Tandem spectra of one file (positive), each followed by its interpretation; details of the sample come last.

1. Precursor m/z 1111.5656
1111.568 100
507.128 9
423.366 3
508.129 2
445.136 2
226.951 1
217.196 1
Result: Best ion formula, uncertain: C54H88NaO22+. RT 307 s.

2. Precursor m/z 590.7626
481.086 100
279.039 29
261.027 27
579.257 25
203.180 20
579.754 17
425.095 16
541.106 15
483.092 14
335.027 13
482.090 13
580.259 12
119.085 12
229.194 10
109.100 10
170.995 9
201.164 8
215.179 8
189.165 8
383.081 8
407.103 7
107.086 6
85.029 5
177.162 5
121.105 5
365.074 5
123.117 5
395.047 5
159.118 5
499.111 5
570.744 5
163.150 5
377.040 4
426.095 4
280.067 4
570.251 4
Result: Low-mass fragments fit 123.117 C9H15+, 119.085 C9H11+, 107.086 C8H11+. No formula scored well. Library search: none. RT 339 s.

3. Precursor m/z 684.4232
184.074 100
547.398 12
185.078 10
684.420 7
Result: Best ion formula, uncertain: C34H64NNaO9P+. This ion alone may not settle the call. (p = 0.62). RT 448 s.

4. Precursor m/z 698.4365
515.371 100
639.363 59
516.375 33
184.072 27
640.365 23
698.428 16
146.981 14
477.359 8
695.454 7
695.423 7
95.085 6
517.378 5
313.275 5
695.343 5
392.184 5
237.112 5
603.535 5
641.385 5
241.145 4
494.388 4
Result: Precursor loses C3H9N to 639.363. Best ion formula, uncertain: C35H66NNaO9P+. RT 499 s.

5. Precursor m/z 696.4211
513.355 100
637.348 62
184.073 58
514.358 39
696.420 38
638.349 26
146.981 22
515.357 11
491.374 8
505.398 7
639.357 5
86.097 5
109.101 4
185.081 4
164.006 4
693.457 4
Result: Precursor loses C3H9N to 637.348. Assigned ions: 637.348 C32H55NaO9P+, 491.374 C30H51O5+, 185.081 C9H13O4+, 146.981 C2H5NaO4P+, 109.101 C8H13+, 86.097 C5H12N+. Ion C35H64NNaO9P+, likely [M+Na]+ of C35H64NO9P; structure open. (p = 0.75). RT 468 s.
Structure candidates for C35H64NO9P [M+Na]+, most likely first: CCCCCCCCCCCCCCCC(=O)OCC(COP(=O)([O-])OCC[N+](C)(C)C)OC(=O)CCCCCCc1ccco1 (in silico) 0.06; other 0.94

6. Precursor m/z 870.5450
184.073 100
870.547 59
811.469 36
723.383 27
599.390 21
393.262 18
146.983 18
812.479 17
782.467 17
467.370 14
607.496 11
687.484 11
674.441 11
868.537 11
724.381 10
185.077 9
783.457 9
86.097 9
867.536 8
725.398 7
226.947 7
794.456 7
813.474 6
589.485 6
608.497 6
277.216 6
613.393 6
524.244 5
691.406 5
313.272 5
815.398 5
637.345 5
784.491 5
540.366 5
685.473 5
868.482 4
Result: Precursor loses C3H9N to 811.469. Low-mass fragments fit 86.097 C5H12N+. No formula scored well. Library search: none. RT 478 s.

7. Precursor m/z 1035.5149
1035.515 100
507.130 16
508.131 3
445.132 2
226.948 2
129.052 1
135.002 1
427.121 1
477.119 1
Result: Ion C51H80NaO20+, likely [M+Na]+ of C51H80O20; structure open. This ion alone may not settle the call. (p = 0.75). RT 354 s.

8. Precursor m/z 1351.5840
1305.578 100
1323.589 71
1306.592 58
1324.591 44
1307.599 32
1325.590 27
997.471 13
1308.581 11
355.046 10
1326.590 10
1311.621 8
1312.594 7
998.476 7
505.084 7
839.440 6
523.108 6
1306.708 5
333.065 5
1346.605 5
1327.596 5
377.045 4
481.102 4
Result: Precursor loses CO to 1323.589, HNCO to 1308.581, CH2O2 to 1305.578. No formula scored well. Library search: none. RT 270 s.

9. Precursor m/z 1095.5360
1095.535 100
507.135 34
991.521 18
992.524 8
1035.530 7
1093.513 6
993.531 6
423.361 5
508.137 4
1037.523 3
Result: Peaks explained: 991.521 C50H80NaO18+, 423.361 C30H47O+. Ion C53H84NaO22+, likely [M+Na]+ of C53H84O22; structure open. Likely class: Prenol lipids. (p = 0.72). RT 349 s.

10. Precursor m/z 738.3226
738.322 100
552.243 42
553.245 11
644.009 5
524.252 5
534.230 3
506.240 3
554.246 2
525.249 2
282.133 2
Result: Ion C37H45N7NaO8+, likely [M+Na]+ of C37H45N7O8; structure open. (p = 0.72). RT 334 s.

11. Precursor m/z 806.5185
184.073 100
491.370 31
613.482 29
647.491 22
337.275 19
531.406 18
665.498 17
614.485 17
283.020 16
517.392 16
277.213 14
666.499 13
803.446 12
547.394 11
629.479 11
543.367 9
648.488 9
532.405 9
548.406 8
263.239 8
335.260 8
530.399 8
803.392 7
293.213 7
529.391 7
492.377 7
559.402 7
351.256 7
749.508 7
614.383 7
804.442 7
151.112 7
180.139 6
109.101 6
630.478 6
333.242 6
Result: Precursor loses C2H8NO4P to 665.498. Best ion formula, uncertain: C41H77NO12P+. (p = 0.55). RT 471 s.

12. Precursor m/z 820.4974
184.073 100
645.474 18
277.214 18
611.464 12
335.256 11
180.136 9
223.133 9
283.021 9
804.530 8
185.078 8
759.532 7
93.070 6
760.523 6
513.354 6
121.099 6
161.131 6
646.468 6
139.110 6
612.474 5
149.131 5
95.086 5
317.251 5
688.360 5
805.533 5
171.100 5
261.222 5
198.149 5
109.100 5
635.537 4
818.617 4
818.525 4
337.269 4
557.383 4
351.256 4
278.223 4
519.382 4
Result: Best ion formula, uncertain: C41H75NO13P+. Likely class: Glycerophospholipids. (p = 0.73). RT 463 s.

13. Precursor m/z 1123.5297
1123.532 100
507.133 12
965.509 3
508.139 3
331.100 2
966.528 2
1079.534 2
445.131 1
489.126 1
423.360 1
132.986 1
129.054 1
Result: Fragments: 445.131 C17H26NaO12+, 331.100 C12H20NaO9+. Best ion formula, uncertain: C54H84NaO23+. (p = 0.71). RT 338 s.
Structure candidates for C54H84O23 [M+Na]+, most likely first: Sodium aescinate, CC(=O)OC(C)C(C)C(=O)OCC12C3CC4(C)C(=CCC5C6(C)CCC(OC7OC(C(=O)O)C(OC8OC(CO)C(O)C(O)C8O)C(O)C7OC7OCC(O)C(O)C7O)C(C)(CO)C6CCC54C)C1CC(C)(C)C(O3)C2O 0.23; Escin IIa, CC=C(C)C(=O)OC1C(OC(C)=O)C2(CO)C(O)CC3(C)C(=CCC4C5(C)CCC(OC6OC(C(=O)O)C(OC7OC(CO)C(O)C(O)C7O)C(O)C6OC6OCC(O)C(O)C6O)C(C)(CO)C5CCC43C)C2CC1(C)C 0.09; CC1OC(OC2C(OC3C(OC4CCC5(C)C(CCC6(C)C5CC=C5C7CC8(C)CC(OC8=O)C7(C)CCC56C)C4(C)CO)OC(C(=O)O)C(O)C3O)OC(CO)C(O)C2OCC2OCC(O)C(O)C2O)C(O)C(O)C1O 0.03; other 0.65

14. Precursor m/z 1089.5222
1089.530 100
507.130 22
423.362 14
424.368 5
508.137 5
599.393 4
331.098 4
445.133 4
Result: Best ion formula, uncertain: C54H82NaO21+. This ion alone may not settle the call. (p = 0.65). RT 366 s.

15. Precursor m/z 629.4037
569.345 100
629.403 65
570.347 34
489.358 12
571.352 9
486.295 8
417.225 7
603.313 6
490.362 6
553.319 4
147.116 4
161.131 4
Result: Best ion formula, uncertain: C35H58NaO8+. (p = 0.52). RT 446 s.

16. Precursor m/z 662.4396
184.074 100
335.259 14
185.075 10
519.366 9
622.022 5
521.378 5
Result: Assigned ions: 519.366 C31H51O6+, 335.259 C21H35O3+. Ion C34H65NO9P+, likely [M+H-H2O]+ of C34H66NO10P; structure open. Likely class: Glycerophospholipids. (p = 0.84). RT 443 s.

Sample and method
Source given for the study: food metagenome
MS platform: maXis
Extract: ethanol
Method: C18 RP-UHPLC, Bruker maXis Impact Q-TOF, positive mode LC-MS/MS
Material: food and beverage
Title: Global Foodomics dataset 3500
Tags: food
Repository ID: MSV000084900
